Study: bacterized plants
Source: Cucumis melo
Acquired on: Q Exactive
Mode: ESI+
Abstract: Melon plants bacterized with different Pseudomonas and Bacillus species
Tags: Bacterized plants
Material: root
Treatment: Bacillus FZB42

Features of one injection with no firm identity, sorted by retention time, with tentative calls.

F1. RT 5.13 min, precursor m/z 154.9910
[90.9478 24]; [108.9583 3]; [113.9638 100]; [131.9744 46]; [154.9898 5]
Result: Likely inorganic or metal-containing ion.

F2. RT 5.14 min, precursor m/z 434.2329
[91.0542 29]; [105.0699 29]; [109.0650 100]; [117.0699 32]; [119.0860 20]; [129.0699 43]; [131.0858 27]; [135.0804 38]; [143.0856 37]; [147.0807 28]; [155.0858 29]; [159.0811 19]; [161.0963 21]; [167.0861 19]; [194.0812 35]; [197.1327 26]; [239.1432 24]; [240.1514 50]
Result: Best ion formula, uncertain: C27H32NO4+. This ion alone may not settle the call.
Fragment ions: 240.1514 = C17H20O+•; 239.1432 = C17H19O+; 197.1327 = C15H17+; 194.0812 = C10H12NO3+; 167.0861 = C13H11+; 161.0963 = C11H13O+; 159.0811 = C11H11O+; 155.0858 = C12H11+; 147.0807 = C10H11O+; 143.0856 = C11H11+; 135.0804 = C9H11O+; 131.0858 = C10H11+; 129.0699 = C10H9+; 119.0860 = C9H11+; 117.0699 = C9H9+; 109.0650 = C7H9O+; 105.0699 = C8H9+; 91.0542 = C7H7+

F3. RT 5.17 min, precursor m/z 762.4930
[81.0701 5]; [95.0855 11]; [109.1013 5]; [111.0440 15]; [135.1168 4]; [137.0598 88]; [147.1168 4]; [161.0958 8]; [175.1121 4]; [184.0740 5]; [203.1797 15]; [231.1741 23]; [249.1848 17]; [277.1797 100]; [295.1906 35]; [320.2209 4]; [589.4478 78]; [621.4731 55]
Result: Precursor loses C2H8NO4P to 621.4731. By mass alone: 95.0855 C7H11+, 81.0701 C6H9+. No formula scored well. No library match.

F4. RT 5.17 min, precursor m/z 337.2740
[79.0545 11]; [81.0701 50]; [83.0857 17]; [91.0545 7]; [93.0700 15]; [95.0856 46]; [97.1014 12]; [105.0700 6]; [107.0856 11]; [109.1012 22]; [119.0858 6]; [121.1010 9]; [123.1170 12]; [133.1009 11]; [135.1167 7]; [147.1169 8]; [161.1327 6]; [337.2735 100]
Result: Tentatively the lipid MG 18:2 (C21H38O4, [M+H-H2O]+).
Fragment ions: 337.2735 = C21H37O3+ precursor; 161.1327 = C12H17+; 147.1169 = C11H15+; 135.1167 = C10H15+; 133.1009 = C10H13+; 123.1170 = C9H15+; 121.1010 = C9H13+; 119.0858 = C9H11+; 109.1012 = C8H13+; 107.0856 = C8H11+; 105.0700 = C8H9+; 97.1014 = C7H13+; 95.0856 = C7H11+; 93.0700 = C7H9+; 91.0545 = C7H7+; 83.0857 = C6H11+; 81.0701 = C6H9+; 79.0545 = C6H7+

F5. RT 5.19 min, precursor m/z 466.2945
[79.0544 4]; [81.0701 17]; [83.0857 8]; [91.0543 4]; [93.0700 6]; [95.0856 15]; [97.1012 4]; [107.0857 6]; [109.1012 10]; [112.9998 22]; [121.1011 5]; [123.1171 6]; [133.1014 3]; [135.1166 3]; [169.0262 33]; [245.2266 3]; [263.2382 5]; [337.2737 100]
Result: Tentatively CCCCCC=CCC=CCCCCCCCC(=O)OCC(O)COP(=O)(O)OC or a related isomer (C22H41O7P, [M+NH4]+).
Fragment ions: 337.2737 = C21H37O3+; 263.2382 = C18H31O+; 169.0262 = C4H10O5P+; 123.1171 = C9H15+; 121.1011 = C9H13+; 112.9998 = CH6O4P+; 109.1012 = C8H13+; 107.0857 = C8H11+; 97.1012 = C7H13+; 95.0856 = C7H11+; 93.0700 = C7H9+; 91.0543 = C7H7+; 83.0857 = C6H11+; 81.0701 = C6H9+; 79.0544 = C6H7+
Possible structures for C22H41O7P [M+NH4]+ (probability): CCCCCC=CCC=CCCCCCCCC(=O)OCC(O)COP(=O)(O)OC (52%); CCCCCC=CCC=CCCCCCCCC(=O)OC(CO)COP(=O)(O)OC (in silico) (4%); not listed (44%)

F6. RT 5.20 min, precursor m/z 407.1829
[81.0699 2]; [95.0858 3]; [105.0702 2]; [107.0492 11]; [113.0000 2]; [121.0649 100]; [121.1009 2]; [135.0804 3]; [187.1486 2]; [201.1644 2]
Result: By mass alone: 121.0649 C8H9O+, 107.0492 C7H7O+. Candidate ion formulas, none certain: C20H27N2O7+ (score 0.44, explains 93%); C18H32O8P+ (score 0.32, explains 97%). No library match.

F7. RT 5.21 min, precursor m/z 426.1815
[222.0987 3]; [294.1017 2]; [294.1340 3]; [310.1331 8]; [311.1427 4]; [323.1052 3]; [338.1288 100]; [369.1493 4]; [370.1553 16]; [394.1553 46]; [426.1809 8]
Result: Best ion formula, uncertain: C26H24N3O3+.
Fragment ions: 426.1809 = C26H24N3O3+ precursor; 394.1553 = C25H20N3O2+; 370.1553 = C23H20N3O2+; 369.1493 = C25H21O3+; 338.1288 = C22H16N3O+; 311.1427 = C23H19O+; 310.1331 = C21H16N3+

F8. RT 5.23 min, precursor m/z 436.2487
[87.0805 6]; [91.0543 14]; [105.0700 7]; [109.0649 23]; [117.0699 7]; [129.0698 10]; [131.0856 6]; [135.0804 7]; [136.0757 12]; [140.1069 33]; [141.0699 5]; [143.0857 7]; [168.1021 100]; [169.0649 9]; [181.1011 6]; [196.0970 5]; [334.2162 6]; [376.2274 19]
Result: Best ion formula, uncertain: C27H34NO4+.
Fragment ions: 376.2274 = C25H30NO2+; 334.2162 = C23H28NO+; 196.0970 = C10H14NO3+; 181.1011 = C14H13+; 169.0649 = C12H9O+; 168.1021 = C9H14NO2+; 143.0857 = C11H11+; 141.0699 = C11H9+; 140.1069 = C8H14NO+; 136.0757 = C8H10NO+; 135.0804 = C9H11O+; 131.0856 = C10H11+; 129.0698 = C10H9+; 117.0699 = C9H9+; 109.0649 = C7H9O+; 105.0700 = C8H9+; 91.0543 = C7H7+; 87.0805 = C5H11O+

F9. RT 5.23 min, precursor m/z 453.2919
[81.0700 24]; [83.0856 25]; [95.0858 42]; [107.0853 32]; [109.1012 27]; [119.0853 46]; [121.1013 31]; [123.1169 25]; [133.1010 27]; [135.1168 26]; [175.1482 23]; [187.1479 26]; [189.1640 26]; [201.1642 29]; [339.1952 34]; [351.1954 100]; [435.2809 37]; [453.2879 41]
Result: Precursor loses H2O to 435.2809. By mass alone: 135.1168 C10H15+, 133.1010 C10H13+, 123.1169 C9H15+, 121.1013 C9H13+, 119.0853 C9H11+, 109.1012 C8H13+, 107.0853 C8H11+, 95.0858 C7H11+, 83.0856 C6H11+, 81.0700 C6H9+. No formula scored well. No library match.

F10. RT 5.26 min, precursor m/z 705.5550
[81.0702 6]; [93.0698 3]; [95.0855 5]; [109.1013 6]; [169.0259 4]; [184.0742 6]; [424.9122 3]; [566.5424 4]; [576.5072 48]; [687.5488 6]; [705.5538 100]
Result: Candidate ion formulas, none certain: C38H78N2O7P+ (score 0.68, explains 84%). Top candidate: [M+H]+ of C38H77N2O7P. If C38H78N2O7P+: main product ions: 184.0742 C5H15NO4P+, 169.0259 C4H10O5P+, 109.1013 C8H13+, 95.0855 C7H11+, 93.0698 C7H9+, 81.0702 C6H9+. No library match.

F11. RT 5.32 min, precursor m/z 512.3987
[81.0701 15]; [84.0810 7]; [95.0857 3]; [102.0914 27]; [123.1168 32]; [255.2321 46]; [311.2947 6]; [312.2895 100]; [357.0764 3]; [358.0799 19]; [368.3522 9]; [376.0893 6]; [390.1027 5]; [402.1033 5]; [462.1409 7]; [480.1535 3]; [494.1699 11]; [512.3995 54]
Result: By mass alone: 123.1168 C9H15+, 102.0914 C5H12NO+, 84.0810 C5H10N+, 81.0701 C6H9+. No formula scored well. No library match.

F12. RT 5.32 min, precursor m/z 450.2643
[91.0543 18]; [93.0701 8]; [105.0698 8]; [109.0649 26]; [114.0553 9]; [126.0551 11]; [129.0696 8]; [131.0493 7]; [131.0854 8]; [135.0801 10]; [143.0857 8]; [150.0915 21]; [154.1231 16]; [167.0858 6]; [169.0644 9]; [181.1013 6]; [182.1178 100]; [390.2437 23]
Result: Best ion formula, uncertain: C28H36NO4+.
Fragment ions: 390.2437 = C26H32NO2+; 182.1178 = C10H16NO2+; 181.1013 = C14H13+; 169.0644 = C12H9O+; 167.0858 = C13H11+; 154.1231 = C9H16NO+; 150.0915 = C9H12NO+; 143.0857 = C11H11+; 135.0801 = C9H11O+; 131.0854 = C10H11+; 131.0493 = C9H7O+; 129.0696 = C10H9+; 126.0551 = C6H8NO2+; 114.0553 = C5H8NO2+; 109.0649 = C7H9O+; 105.0698 = C8H9+; 93.0701 = C7H9+; 91.0543 = C7H7+

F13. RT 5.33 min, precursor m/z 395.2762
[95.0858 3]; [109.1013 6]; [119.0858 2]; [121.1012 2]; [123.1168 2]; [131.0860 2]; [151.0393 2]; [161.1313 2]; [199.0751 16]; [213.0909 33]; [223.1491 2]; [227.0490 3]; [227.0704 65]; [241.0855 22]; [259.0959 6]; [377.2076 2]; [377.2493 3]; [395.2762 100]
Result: Best ion formula, uncertain: C21H40NaO5+. This ion alone may not settle the call.

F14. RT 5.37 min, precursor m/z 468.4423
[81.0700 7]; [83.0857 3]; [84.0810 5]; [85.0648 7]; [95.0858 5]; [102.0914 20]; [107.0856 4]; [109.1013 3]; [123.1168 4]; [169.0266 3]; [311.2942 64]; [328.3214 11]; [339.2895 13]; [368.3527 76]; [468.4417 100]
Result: Tentatively CCCCCCCCCCCCCCCCCC(=O)OCCN1C(C)(C)CC(O)CC1(C)C or a related isomer (C29H57NO3, [M+H]+).
Fragment ions: 468.4417 = C29H58NO3+ precursor; 368.3527 = C23H46NO2+; 339.2895 = C21H39O3+; 328.3214 = C20H42NO2+; 311.2942 = C20H39O2+; 123.1168 = C9H15+; 107.0856 = C8H11+; 102.0914 = C5H12NO+; 95.0858 = C7H11+; 85.0648 = C5H9O+; 84.0810 = C5H10N+; 81.0700 = C6H9+
Possible structures for C29H57NO3 [M+H]+ (probability): CCCCCCCCCCCCCCCCCC(=O)OCCN1C(C)(C)CC(O)CC1(C)C (54%); not listed (46%)

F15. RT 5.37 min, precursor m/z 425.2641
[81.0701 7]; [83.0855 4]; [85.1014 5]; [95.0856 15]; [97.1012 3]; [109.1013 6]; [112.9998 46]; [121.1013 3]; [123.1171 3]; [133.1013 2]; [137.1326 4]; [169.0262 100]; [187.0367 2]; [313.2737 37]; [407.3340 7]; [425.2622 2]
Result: Tentatively CCCCCCCCCCCCCCCC(=O)OCC(O)COP(=O)(O)OC or a related isomer (C20H41O7P, [M+H]+).
Fragment ions: 425.2622 = C20H42O7P+ precursor; 313.2737 = C19H37O3+; 169.0262 = C4H10O5P+; 112.9998 = CH6O4P+; 109.1013 = C8H13+; 95.0856 = C7H11+; 85.1014 = C6H13+; 81.0701 = C6H9+
Possible structures for C20H41O7P [M+H]+ (probability): CCCCCCCCCCCCCCCC(=O)OCC(O)COP(=O)(O)OC (61%); CCCCCCCCCCCCCCCC(=O)OC(CO)COP(=O)(O)OC (in silico) (5%); not listed (34%)

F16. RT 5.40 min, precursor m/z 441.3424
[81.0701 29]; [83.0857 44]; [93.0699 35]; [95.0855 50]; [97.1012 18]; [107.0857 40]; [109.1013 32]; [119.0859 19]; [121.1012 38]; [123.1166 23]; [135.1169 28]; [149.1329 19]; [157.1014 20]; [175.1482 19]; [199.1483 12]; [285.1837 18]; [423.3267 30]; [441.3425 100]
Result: By mass alone: 157.1014 C12H13+, 149.1329 C11H17+, 135.1169 C10H15+, 123.1166 C9H15+, 121.1012 C9H13+, 119.0859 C9H11+, 109.1013 C8H13+, 107.0857 C8H11+, 97.1012 C7H13+, 95.0855 C7H11+, 93.0699 C7H9+, 83.0857 C6H11+, 81.0701 C6H9+. No formula scored well. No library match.

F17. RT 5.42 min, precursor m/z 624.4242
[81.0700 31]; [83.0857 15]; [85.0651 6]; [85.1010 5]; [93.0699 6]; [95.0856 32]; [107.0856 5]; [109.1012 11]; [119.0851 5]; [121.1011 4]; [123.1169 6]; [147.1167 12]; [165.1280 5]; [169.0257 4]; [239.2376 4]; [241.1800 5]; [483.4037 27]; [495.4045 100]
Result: Best ion formula, uncertain: C31H63NO9P+.
Fragment ions: 495.4045 = C30H55O5+; 483.4037 = C29H55O5+; 241.1800 = C14H25O3+; 169.0257 = C4H10O5P+; 165.1280 = C11H17O+; 147.1167 = C11H15+; 123.1169 = C9H15+; 119.0851 = C9H11+; 109.1012 = C8H13+; 107.0856 = C8H11+; 95.0856 = C7H11+; 93.0699 = C7H9+; 85.1010 = C6H13+; 85.0651 = C5H9O+; 83.0857 = C6H11+; 81.0700 = C6H9+

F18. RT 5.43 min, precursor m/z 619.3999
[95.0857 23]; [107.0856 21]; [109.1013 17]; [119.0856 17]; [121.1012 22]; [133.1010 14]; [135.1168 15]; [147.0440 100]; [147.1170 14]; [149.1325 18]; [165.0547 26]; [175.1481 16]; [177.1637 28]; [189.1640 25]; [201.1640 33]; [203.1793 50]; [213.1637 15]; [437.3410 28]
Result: Tentatively 3-O-cis-Coumaroylmaslinic acid, CC1(C)CCC2(C(=O)O)CCC3(C)C(=CCC4C5(C)CC(O)C(OC(=O)C=Cc6ccc(O)cc6)C(C)(C)C5CCC43C)C2C1 or a related isomer (C39H54O6, [M+H]+).
Fragment ions: 437.3410 = C30H45O2+; 213.1637 = C16H21+; 203.1793 = C15H23+; 201.1640 = C15H21+; 189.1640 = C14H21+; 177.1637 = C13H21+; 175.1481 = C13H19+; 165.0547 = C9H9O3+; 149.1325 = C11H17+; 147.1170 = C11H15+; 147.0440 = C9H7O2+; 135.1168 = C10H15+; 133.1010 = C10H13+; 121.1012 = C9H13+; 119.0856 = C9H11+; 109.1013 = C8H13+; 107.0856 = C8H11+; 95.0857 = C7H11+
Possible structures for C39H54O6 [M+H]+ (probability): 3-O-cis-Coumaroylmaslinic acid, CC1(C)CCC2(C(=O)O)CCC3(C)C(=CCC4C5(C)CC(O)C(OC(=O)C=Cc6ccc(O)cc6)C(C)(C)C5CCC43C)C2C1 (12%); CC1CCC2(C(=O)O)CCC3(C)C(=CCC4C5(C)CC(O)C(OC(=O)C=Cc6ccc(O)cc6)C(C)(C)C5CCC43C)C2C1C (7%); coumaroylhederagenin, CC1(C)CCC2(C(=O)O)CCC3(C)C(=CCC4C5(C)CCC(O)C(C)(COC(=O)C=Cc6ccc(O)cc6)C5CCC43C)C2C1 (3%); not listed (78%)

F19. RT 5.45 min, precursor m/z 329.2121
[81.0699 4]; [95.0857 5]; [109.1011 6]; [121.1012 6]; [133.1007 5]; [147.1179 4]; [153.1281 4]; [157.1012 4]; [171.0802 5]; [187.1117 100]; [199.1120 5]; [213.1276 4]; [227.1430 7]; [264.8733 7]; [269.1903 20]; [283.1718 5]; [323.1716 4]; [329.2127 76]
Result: Tentatively methyl 7-oxodehydroabietate, COC(=O)C1(C)CCCC2(C)c3ccc(C(C)C)cc3C(=O)CC12 or a related isomer (C21H28O3, [M+H]+). Likely class: Prenol lipids.
Fragment ions: 329.2127 = C21H29O3+ precursor; 269.1903 = C19H25O+; 227.1430 = C16H19O+; 213.1276 = C15H17O+; 199.1120 = C14H15O+; 187.1117 = C13H15O+; 171.0802 = C12H11O+; 133.1007 = C10H13+; 121.1012 = C9H13+; 109.1011 = C8H13+; 95.0857 = C7H11+
Possible structures for C21H28O3 [M+H]+ (probability): methyl 7-oxodehydroabietate, COC(=O)C1(C)CCCC2(C)c3ccc(C(C)C)cc3C(=O)CC12 (36%); COC(=O)C1(C)CCCC2(C)c3cc(O)c(C(C)C)cc3C=CC12 (6%); C=C(C)c1cc(O)cc2c1CCC1C(C)(C(=O)OC)CCCC21C (5%); not listed (53%)

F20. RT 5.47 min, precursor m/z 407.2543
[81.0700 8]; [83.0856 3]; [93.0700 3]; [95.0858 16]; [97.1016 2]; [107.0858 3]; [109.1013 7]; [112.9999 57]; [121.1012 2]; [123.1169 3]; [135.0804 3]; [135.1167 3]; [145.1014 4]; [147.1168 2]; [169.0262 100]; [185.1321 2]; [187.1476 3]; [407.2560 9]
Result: Likely formula C20H39O6P ([M+H]+, ion C20H40O6P+).
Fragment ions: 407.2560 = C20H40O6P+ precursor; 169.0262 = C4H10O5P+; 112.9999 = CH6O4P+; 109.1013 = C8H13+; 95.0858 = C7H11+; 81.0700 = C6H9+
Possible structures (probability): CCCCCCCCCCCCCCCC(=O)OCC1COP(=O)(OC)O1 as [M+H]+ (in silico) (16%); CCCCCCCCCCCCCCCC(=O)OCC(O)COP(=O)(O)OC as [M+H-H2O]+ (9%); not listed (75%)

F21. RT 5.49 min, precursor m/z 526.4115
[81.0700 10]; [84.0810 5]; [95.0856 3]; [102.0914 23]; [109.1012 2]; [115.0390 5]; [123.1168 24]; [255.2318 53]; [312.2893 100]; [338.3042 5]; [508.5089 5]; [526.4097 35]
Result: Candidate ion formulas, none certain: C30H56NO6+ (score 0.87, explains 95%). If C30H56NO6+: fragment formulas: 338.3042 C21H40NO2+, 312.2893 C19H38NO2+, 255.2318 C16H31O2+, 123.1168 C9H15+, 115.0390 C5H7O3+, 81.0700 C6H9+. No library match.

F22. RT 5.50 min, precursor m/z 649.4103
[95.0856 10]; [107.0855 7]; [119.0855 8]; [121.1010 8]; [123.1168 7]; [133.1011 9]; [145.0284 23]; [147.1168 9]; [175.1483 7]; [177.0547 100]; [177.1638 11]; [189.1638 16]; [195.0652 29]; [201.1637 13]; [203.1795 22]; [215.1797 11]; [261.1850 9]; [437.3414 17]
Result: Tentatively Eucalyptolic acid, COc1cc(C=CC(=O)OC2C(O)CC3(C)C(CCC4(C)C3CC=C3C5CC(C)(C)CCC5(C(=O)O)CCC34C)C2(C)C)ccc1O or a related isomer (C40H56O7, [M+H]+). Likely class: Prenol lipids.
Fragment ions: 437.3414 = C30H45O2+; 261.1850 = C17H25O2+; 215.1797 = C16H23+; 203.1795 = C15H23+; 201.1637 = C15H21+; 195.0652 = C10H11O4+; 189.1638 = C14H21+; 177.1638 = C13H21+; 177.0547 = C10H9O3+; 175.1483 = C13H19+; 147.1168 = C11H15+; 145.0284 = C9H5O2+; 133.1011 = C10H13+; 123.1168 = C9H15+; 121.1010 = C9H13+; 119.0855 = C9H11+; 107.0855 = C8H11+; 95.0856 = C7H11+

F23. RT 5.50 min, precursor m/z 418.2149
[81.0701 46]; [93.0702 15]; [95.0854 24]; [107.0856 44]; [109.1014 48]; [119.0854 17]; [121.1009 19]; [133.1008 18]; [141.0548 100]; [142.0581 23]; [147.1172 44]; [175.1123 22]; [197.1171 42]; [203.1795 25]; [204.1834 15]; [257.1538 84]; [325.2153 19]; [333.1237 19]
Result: By mass alone: 147.1172 C11H15+, 141.0548 C7H9O3+, 133.1008 C10H13+, 121.1009 C9H13+, 119.0854 C9H11+, 109.1014 C8H13+, 107.0856 C8H11+, 95.0854 C7H11+, 93.0702 C7H9+, 81.0701 C6H9+. No formula scored well. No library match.

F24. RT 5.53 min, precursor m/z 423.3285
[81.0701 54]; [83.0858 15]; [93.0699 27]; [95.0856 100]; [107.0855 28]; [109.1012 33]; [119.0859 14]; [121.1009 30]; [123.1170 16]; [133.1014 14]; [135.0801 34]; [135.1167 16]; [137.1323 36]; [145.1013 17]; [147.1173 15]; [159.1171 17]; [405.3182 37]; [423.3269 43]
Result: Best ion formula, uncertain: C29H43O2+. This ion alone may not settle the call.
Fragment ions: 423.3269 = C29H43O2+ precursor; 159.1171 = C12H15+; 147.1173 = C11H15+; 145.1013 = C11H13+; 137.1323 = C10H17+; 135.1167 = C10H15+; 135.0801 = C9H11O+; 133.1014 = C10H13+; 123.1170 = C9H15+; 121.1009 = C9H13+; 119.0859 = C9H11+; 109.1012 = C8H13+; 107.0855 = C8H11+; 95.0856 = C7H11+; 93.0699 = C7H9+; 83.0858 = C6H11+; 81.0701 = C6H9+

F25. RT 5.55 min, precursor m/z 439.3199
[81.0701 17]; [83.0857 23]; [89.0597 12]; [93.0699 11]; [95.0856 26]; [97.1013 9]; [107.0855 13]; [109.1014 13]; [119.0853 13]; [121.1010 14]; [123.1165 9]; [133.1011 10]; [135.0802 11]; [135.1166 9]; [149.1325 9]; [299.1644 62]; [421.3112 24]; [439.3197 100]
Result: Best ion formula, uncertain: C29H43O3+. This ion alone may not settle the call.
Fragment ions: 439.3197 = C29H43O3+ precursor; 421.3112 = C29H41O2+; 299.1644 = C19H23O3+; 149.1325 = C11H17+; 135.1166 = C10H15+; 135.0802 = C9H11O+; 133.1011 = C10H13+; 123.1165 = C9H15+; 121.1010 = C9H13+; 119.0853 = C9H11+; 109.1014 = C8H13+; 107.0855 = C8H11+; 97.1013 = C7H13+; 95.0856 = C7H11+; 93.0699 = C7H9+; 83.0857 = C6H11+; 81.0701 = C6H9+
